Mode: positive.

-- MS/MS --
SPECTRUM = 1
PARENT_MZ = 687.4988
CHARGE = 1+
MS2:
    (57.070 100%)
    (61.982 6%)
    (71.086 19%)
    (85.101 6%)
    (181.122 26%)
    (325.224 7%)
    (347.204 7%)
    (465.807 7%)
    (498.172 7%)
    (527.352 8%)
Low-mass fragments fit 85.101 C6H13+, 71.086 C5H11+, 57.070 C4H9+. Tentative formulas, best first: C37H71N2O7S+ 0.08. Retention 563 s.

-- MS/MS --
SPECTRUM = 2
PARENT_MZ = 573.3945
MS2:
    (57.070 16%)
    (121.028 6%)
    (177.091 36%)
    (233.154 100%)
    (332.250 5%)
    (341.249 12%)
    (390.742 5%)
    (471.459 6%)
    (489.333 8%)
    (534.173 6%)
Tentative composition C38H53O4+. This scan alone may not settle the call. Confidence 0.79. Retention 564 s.
Peaks: 233.154 C15H21O2+; 177.091 C11H13O2+; 121.028 C7H5O2+; 57.070 C4H9+

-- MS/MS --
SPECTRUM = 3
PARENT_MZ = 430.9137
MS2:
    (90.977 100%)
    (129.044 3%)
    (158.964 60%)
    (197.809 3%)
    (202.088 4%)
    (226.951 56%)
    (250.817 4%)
Likely salt cluster ion: C6H6O12Na7+. Confidence 0.84. Retention 519 s.

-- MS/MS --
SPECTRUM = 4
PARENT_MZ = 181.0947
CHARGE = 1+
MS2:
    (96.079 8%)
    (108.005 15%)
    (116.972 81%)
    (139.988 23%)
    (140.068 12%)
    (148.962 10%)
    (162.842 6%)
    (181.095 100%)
Tentative composition C7H14N2NaO2+. Retention 520 s.

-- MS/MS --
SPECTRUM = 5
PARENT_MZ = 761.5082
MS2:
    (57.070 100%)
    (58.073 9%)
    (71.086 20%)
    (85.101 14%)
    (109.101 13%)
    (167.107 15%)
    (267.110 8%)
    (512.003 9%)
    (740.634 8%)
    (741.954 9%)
Low-mass fragments fit 167.107 C10H15O2+, 109.101 C8H13+, 85.101 C6H13+, 71.086 C5H11+, 57.070 C4H9+. Retention 613 s.

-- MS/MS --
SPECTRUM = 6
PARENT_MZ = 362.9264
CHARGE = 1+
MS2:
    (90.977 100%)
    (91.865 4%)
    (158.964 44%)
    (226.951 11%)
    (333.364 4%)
Likely salt cluster ion: C5H5O10Na6+. Confidence 0.94. Retention 563 s.

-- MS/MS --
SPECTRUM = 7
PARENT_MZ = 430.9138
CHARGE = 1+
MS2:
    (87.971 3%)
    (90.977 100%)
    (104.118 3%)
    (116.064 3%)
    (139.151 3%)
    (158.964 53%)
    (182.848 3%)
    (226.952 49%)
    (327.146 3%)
Likely salt cluster ion: C6H6O12Na7+. Confidence 0.84. Retention 632 s.

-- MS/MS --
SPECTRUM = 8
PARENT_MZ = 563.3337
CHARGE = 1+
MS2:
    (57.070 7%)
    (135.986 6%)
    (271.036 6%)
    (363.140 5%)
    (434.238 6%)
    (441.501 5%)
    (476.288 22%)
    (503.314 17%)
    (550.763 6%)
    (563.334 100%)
Tentative composition C33H48NaO6+. Confidence 0.75. Retention 514 s.
Peaks: 563.334 C33H48NaO6+ precursor; 503.314 C31H44NaO4+ (loss of C2H4O2); 476.288 C29H41NaO4+•; 57.070 C4H9+
Chance of each structure for C33H48O6 [M+Na]+: COC1OC(C2OC2(C)C)CC1C1CC=C2C1(C)CCC1C3(C)C=CC(=O)C(C)(C)C3CC(OC(C)=O)C21C, p=0.16; COC1OC(C2OC2(C)C)CC1C1CC=C2C1(C)C=CC1C3(C)CCC(=O)C(C)(C)C3CC(OC(C)=O)C21C (in silico), p=0.03; COC1OC(C(O)C(C)C)CC1C1CC=C2C1(C)C=CC1C3(C)C=CC(=O)C(C)(C)C3CC(OC(C)=O)C21C (in silico), p=0.03; something else, p=0.78

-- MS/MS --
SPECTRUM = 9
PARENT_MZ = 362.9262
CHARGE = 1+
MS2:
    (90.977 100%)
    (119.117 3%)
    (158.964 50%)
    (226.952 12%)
Likely salt cluster ion: C5H5O10Na6+. Confidence 0.94. Retention 607 s.

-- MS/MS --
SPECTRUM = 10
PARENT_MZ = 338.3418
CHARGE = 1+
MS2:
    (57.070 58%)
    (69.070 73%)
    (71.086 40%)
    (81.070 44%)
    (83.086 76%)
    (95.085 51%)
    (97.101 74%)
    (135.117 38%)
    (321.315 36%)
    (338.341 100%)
Ion C22H44NO+, likely [M+H]+ of C22H43NO; structure open. Confidence 0.95. Retention 547 s.
Peaks: 338.341 C22H44NO+ precursor; 321.315 C22H41O+ (loss of NH3); 135.117 C10H15+; 97.101 C7H13+; 95.085 C7H11+; 83.086 C6H11+; 81.070 C6H9+; 71.086 C5H11+; 69.070 C5H9+; 57.070 C4H9+

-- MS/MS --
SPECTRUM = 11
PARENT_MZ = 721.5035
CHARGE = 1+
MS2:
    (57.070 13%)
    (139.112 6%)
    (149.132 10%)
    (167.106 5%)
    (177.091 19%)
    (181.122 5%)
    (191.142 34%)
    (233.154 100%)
Tentative formulas, best first: C45H69O7+ 0.71; C38H74O10P+ 0.17. The first would be C45H68O7 as [M+H]+. Assuming C45H69O7+: fragments: 233.154 C15H21O2+, 191.142 C13H19O+, 181.122 C11H17O2+, 177.091 C11H13O2+, 167.106 C10H15O2+, 149.132 C11H17+, 139.112 C9H15O+, 57.070 C4H9+. Retention 568 s.

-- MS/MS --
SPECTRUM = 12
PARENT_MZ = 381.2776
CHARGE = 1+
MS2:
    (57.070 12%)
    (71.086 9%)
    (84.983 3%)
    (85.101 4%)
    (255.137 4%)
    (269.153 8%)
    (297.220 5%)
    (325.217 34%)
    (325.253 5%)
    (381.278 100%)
Low-mass fragments fit 85.101 C6H13+, 71.086 C5H11+, 57.070 C4H9+. Tentative formulas, best first: C26H37O2+ 0.48. Retention 531 s.

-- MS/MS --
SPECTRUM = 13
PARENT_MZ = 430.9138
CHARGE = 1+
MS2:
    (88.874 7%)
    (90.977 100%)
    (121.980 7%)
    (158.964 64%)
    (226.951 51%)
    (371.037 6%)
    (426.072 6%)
Likely salt cluster ion: C6H6O12Na7+. Confidence 0.84. Retention 565 s.

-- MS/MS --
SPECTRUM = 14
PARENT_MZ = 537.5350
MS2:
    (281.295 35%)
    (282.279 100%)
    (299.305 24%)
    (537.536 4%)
Likely N-[2-(hexadecanoylamino)ethyl]hexadecanamide, CCCCCCCCCCCCCCCC(=O)NCCNC(=O)CCCCCCCCCCCCCCC or a close isomer (C34H68N2O2, [M+H]+). Likely class: Fatty Acyls. Confidence 0.72. Retention 528 s.
Peaks: 537.536 C34H69N2O2+ precursor; 299.305 C18H39N2O+; 282.279 C18H36NO+; 281.295 C18H37N2+
Chance of each structure for C34H68N2O2 [M+H]+: N-[2-(hexadecanoylamino)ethyl]hexadecanamide, CCCCCCCCCCCCCCCC(=O)NCCNC(=O)CCCCCCCCCCCCCCC, p=0.72; 2-hexyl-N-[2-(2-hexyldecanoylamino)ethyl]decanamide, CCCCCCCCC(CCCCCC)C(=O)NCCNC(=O)C(CCCCCC)CCCCCCCC, p=0.04; something else, p=0.24

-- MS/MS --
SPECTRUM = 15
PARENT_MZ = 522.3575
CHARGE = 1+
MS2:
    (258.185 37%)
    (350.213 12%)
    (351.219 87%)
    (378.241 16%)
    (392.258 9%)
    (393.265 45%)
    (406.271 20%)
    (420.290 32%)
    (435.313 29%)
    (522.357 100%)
Tentative formulas, best first: C33H48NO4+ 0.72. Assuming C33H48NO4+: fragment formulas: 420.290 C28H38NO2+, 392.258 C26H34NO2+, 350.213 C23H28NO2+, 258.185 C17H24NO+. Retention 558 s.

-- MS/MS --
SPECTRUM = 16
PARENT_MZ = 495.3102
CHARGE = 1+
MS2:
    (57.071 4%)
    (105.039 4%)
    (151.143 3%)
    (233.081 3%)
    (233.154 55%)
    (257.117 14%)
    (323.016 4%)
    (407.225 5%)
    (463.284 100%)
Ion C31H43O5+, likely [M+H]+ of C31H42O5; structure open. Confidence 0.77. Retention 540 s.
Peaks: 463.284 C30H39O4+ (loss of CH4O); 257.117 C16H17O3+; 233.154 C15H21O2+

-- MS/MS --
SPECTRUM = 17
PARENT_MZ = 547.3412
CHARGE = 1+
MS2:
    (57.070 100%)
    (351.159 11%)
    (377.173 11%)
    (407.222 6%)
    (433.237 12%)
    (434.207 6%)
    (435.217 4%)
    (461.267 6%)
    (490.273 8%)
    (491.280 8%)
Tentative formulas, best first: C27H51N2O7S+ 0.55. The first would be C27H47NO7S as [M+NH4]+. Assuming C27H51N2O7S+: peaks explained: 491.280 C23H43N2O7S+, 461.267 C22H41N2O6S+, 435.217 C19H35N2O7S+, 433.237 C20H37N2O6S+, 407.222 C18H35N2O6S+, 377.173 C16H29N2O6S+, 351.159 C14H27N2O6S+, 57.070 C4H9+. Retention 530 s.

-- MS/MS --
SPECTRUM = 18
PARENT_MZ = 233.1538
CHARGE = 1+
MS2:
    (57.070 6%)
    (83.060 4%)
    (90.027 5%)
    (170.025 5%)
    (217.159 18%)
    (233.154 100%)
Ion formula C15H21O2+; adduct and structure open. Retention 583 s.

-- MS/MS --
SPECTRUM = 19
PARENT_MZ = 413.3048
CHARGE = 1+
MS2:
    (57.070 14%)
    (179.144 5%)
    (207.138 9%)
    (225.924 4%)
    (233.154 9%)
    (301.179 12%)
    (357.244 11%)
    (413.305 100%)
Ion C27H41O3+, likely [M+H]+ of C27H40O3; structure open. Confidence 0.71. Retention 518 s.
Peaks: 413.305 C27H41O3+ precursor; 301.179 C19H25O3+; 233.154 C15H21O2+; 207.138 C13H19O2+; 179.144 C12H19O+; 57.070 C4H9+

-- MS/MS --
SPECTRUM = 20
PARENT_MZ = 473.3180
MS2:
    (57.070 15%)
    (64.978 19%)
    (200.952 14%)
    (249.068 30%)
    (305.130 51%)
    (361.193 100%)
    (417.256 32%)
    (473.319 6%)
Ion C29H46O3P+, likely [M+H]+ of C29H45O3P; structure open. Likely class: Benzene and substituted derivatives. Confidence 0.90. Retention 544 s.
Peaks: 473.319 C29H46O3P+ precursor; 417.256 C25H38O3P+ (loss of C4H8); 361.193 C21H30O3P+; 305.130 C17H22O3P+; 249.068 C13H14O3P+; 57.070 C4H9+
Chance of each structure for C29H45O3P [M+H]+: CC(C)(C)c1ccc(OP(C)(=O)Oc2ccc(C(C)(C)C)cc2C(C)(C)C)c(C(C)(C)C)c1, p=0.25; bis(2,4-ditert-butylphenyl) methyl phosphite, COP(Oc1ccc(C(C)(C)C)cc1C(C)(C)C)Oc1ccc(C(C)(C)C)cc1C(C)(C)C, p=0.14; Cc1cc(C(C)(C)C)c(OP(O)Oc2ccc(C(C)(C)C)cc2C(C)(C)C)c(C(C)(C)C)c1, p=0.11; something else, p=0.50

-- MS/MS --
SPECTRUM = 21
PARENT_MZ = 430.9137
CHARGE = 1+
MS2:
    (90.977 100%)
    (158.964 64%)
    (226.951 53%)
Likely salt cluster ion: C6H6O12Na7+. Confidence 0.84. Retention 609 s.

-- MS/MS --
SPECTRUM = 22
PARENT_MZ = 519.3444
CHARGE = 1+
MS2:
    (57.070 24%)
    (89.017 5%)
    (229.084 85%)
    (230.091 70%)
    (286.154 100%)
Low-mass fragments fit 57.070 C4H9+. Tentative formulas, best first: C27H52O7P+ 0.39. Retention 516 s.

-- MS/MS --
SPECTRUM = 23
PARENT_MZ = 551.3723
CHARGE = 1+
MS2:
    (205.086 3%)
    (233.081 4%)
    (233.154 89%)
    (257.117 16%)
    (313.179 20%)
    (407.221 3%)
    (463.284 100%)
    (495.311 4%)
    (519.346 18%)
Ion C35H51O5+, likely [M+H]+ of C35H50O5; structure open. Confidence 0.71. Retention 539 s.
Peaks: 519.346 C34H47O4+ (loss of CH4O); 463.284 C30H39O4+ (loss of C5H12O); 313.179 C20H25O3+; 257.117 C16H17O3+; 233.154 C15H21O2+

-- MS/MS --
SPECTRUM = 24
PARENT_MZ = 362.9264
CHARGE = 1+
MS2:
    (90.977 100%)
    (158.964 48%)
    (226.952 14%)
Likely salt cluster ion: C5H5O10Na6+. Confidence 0.94. Retention 541 s.

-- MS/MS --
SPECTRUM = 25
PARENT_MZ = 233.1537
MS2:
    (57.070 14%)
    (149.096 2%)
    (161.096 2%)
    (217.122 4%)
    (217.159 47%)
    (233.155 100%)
Ion formula C15H21O2+; adduct and structure open. Retention 522 s.

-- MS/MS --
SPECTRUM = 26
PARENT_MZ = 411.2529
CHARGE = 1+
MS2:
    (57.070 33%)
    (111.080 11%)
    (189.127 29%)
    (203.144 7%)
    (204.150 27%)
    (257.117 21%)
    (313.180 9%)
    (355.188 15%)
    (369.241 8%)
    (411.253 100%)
Ion C26H35O4+, likely [M+H]+ of C26H34O4; structure open. Confidence 0.79. Retention 527 s.
Peaks: 411.253 C26H35O4+ precursor; 313.180 C20H25O3+ (loss of C6H10O); 257.117 C16H17O3+; 204.150 C14H20O+•; 203.144 C14H19O+; 189.127 C13H17O+; 111.080 C7H11O+; 57.070 C4H9+

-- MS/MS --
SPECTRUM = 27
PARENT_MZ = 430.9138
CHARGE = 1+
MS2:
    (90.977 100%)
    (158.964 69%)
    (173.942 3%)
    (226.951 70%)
Likely salt cluster ion: C6H6O12Na7+. Confidence 0.84. Retention 542 s.

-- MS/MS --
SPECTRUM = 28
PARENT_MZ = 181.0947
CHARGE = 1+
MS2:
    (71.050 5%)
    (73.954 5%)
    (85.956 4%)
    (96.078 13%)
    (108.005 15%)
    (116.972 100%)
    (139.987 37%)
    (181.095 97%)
Tentative composition C7H14N2NaO2+. Retention 543 s.

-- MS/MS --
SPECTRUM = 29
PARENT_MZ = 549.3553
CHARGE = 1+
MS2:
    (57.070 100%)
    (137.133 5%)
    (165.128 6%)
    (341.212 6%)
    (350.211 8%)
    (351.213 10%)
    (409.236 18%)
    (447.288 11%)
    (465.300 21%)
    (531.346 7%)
Low-mass fragments fit 165.128 C11H17O+, 137.133 C10H17+, 57.070 C4H9+. Retention 560 s.

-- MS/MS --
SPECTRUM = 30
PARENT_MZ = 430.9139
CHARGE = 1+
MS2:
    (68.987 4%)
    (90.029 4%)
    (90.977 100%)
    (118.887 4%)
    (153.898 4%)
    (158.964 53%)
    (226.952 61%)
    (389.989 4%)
Likely salt cluster ion: C6H6O12Na7+. Confidence 0.84. Retention 587 s.

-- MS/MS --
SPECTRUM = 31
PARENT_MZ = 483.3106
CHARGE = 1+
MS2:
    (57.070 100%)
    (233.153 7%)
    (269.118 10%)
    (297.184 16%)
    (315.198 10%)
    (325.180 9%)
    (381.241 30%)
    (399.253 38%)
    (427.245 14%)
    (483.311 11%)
Low-mass fragments fit 57.070 C4H9+. Retention 531 s.

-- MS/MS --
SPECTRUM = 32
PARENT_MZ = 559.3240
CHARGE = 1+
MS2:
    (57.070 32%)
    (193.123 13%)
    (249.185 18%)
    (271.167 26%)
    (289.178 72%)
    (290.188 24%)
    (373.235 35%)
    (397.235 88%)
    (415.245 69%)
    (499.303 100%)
Ion C30H48NaO8+, likely [M+Na]+ of C30H48O8; structure open. Confidence 0.85. Retention 507 s.
Peaks: 499.303 C28H44NaO6+ (loss of C2H4O2); 415.245 C23H36NaO5+; 397.235 C23H34NaO4+; 373.235 C21H34NaO4+; 290.188 C18H26O3+•; 289.178 C16H26NaO3+; 271.167 C16H24NaO2+; 249.185 C16H25O2+; 193.123 C12H17O2+; 57.070 C4H9+

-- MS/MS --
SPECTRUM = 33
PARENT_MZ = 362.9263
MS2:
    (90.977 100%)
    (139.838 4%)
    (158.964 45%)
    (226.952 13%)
Likely salt cluster ion: C5H5O10Na6+. Confidence 0.94. Retention 518 s.

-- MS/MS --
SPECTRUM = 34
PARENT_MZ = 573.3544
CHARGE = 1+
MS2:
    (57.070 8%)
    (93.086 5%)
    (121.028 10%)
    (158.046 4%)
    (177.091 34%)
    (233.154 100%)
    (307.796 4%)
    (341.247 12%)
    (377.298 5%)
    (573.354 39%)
Low-mass fragments fit 57.070 C4H9+. Retention 564 s.

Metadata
Source given for the study: environmental samples
Mass spectrometer: Q Exactive
Method: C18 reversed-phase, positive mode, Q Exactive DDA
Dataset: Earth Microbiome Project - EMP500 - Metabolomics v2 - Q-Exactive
